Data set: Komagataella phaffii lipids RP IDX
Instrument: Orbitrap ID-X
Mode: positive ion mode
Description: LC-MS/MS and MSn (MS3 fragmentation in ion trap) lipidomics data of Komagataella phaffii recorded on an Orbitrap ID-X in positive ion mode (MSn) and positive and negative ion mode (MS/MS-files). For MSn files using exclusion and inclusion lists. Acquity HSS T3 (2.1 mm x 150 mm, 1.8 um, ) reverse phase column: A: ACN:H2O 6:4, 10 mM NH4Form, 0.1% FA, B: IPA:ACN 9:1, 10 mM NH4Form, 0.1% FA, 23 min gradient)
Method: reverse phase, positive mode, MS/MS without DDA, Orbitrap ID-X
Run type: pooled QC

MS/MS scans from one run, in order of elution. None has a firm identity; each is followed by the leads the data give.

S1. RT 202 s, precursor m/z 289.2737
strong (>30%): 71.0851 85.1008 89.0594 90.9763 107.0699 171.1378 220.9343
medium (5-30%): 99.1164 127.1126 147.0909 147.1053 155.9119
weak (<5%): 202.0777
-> Ion formula probably C17H37O3+.

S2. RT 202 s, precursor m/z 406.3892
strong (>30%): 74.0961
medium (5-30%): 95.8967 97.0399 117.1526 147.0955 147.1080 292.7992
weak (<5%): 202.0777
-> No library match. No confident formula. Fragments with one fitting formula: 97.0399 C4H5N2O+, 74.0961 C4H12N+.

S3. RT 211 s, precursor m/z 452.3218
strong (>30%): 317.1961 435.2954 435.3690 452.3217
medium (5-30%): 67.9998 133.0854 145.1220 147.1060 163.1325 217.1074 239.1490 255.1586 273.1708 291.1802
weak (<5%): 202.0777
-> Ion formula probably C22H46NO8+. Much of the strong signal is not assigned to this ion.
